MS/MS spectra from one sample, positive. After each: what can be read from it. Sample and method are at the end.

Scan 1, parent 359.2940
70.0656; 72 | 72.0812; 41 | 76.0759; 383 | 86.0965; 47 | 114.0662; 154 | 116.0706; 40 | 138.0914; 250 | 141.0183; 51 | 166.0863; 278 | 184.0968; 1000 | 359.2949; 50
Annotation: Composition C24H39O2+; not identified further. A better scan would help confirm this. Some main peaks are unassigned, so the spectrum may be mixed. Elutes at 32 s.

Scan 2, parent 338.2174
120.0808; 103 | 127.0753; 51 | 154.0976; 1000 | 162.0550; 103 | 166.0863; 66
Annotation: Low-mass fragments fit 154.0976 C7H12N3O+, 120.0808 C8H10N+. Elutes at 44 s.

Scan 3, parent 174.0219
71.0494; 58 = C4H7O+ | 81.0701; 46 | 85.0285; 80 = C4H5O2+ (C2H3NOS lost) | 100.0757; 773 | 109.0648; 60 | 127.0754; 41 | 137.0596; 61 | 150.0071; 91 | 156.0114; 1000 = C6H6NO2S+ (H2O lost) | 168.0179; 45 | 174.0220; 714 = C6H8NO3S+ (precursor)
Annotation: Likely formula C6H7NO3S ([M+H]+, ion C6H8NO3S+). Estimated probability 0.82. Elutes at 51 s.

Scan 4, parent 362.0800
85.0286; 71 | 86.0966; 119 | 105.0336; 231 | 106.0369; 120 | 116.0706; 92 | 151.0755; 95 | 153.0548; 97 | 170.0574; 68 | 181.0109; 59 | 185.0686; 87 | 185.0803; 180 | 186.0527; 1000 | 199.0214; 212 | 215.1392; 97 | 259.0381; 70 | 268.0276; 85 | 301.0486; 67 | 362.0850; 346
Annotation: Formula candidates: C16H16N3O5S+ (89% of fragment height). The first would be C16H15N3O5S as [M+H]+. Under C16H16N3O5S+: fragments: 268.0276 C11H10NO5S+, 259.0381 C9H11N2O5S+, 199.0214 C12H7OS+, 153.0548 C8H9O3+, 151.0755 C9H11O2+, 116.0706 C5H10NO2+, 105.0336 C7H5O+, 85.0286 C4H5O2+. Elutes at 88 s.

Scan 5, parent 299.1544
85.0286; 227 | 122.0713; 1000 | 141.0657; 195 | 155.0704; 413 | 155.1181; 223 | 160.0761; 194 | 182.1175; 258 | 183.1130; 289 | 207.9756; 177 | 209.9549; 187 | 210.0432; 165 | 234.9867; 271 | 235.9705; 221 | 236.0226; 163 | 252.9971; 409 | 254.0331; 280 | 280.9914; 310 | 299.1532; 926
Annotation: Low-mass fragments fit 155.1181 C8H15N2O+, 141.0657 C6H9N2O2+, 122.0713 C6H8N3+, 85.0286 C4H5O2+. Elutes at 88 s.

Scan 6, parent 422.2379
69.0702; 310 = C5H9+ | 84.0446; 187 | 95.0856; 314 = C7H11+ | 97.1012; 218 = C7H13+ | 105.0336; 416 = C7H5O+ | 107.0856; 160 = C8H11+ | 109.1012; 395 = C8H13+ | 119.0857; 296 = C9H11+ | 125.0962; 188 = C8H13O+ | 133.1013; 231 = C10H13+ | 135.1169; 651 = C10H15+ | 136.0754; 175 | 137.0963; 187 = C9H13O+ | 165.1640; 165 = C12H21+ | 175.1482; 789 = C13H19+ | 193.1587; 1000 = C13H21O+ | 211.1692; 367 = C13H23O2+ | 213.1237; 139
Annotation: Likely formula C19H32O9 ([M+NH4]+, ion C19H36NO9+). Estimated probability 0.81. Elutes at 90 s.

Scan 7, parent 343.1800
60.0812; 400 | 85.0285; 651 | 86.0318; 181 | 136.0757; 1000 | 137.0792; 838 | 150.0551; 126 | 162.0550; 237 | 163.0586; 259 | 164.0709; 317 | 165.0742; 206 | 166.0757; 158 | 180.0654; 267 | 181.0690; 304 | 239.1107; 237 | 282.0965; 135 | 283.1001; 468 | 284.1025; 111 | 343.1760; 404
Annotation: Formula candidates: C15H27N4O3S+ (80% of fragment height). Low-mass fragments fit 136.0757 C8H10NO+, 85.0285 C4H5O2+, 60.0812 C3H10N+. Often a marker: 136.0757 (tyrosine immonium), 85.0285 (the acylcarnitine marker); isomers are possible. Elutes at 125 s.

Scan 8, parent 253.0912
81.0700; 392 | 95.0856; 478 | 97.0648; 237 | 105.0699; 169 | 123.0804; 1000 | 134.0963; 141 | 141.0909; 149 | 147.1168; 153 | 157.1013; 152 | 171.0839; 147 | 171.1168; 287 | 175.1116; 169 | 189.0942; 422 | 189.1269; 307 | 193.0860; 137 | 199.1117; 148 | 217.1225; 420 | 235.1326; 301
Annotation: Low-mass fragments fit 171.1168 C13H15+, 157.1013 C12H13+, 147.1168 C11H15+, 105.0699 C8H9+, 97.0648 C6H9O+, 95.0856 C7H11+, 81.0700 C6H9+. Elutes at 144 s.

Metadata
Organism: Homo sapiens
MS platform: Q Exactive
Material: urine
Extract: methanol
Method: C18 positive ESI, Q Exactive
Clinical group: healthy
Data set: Amerindians UrbanizationGradient
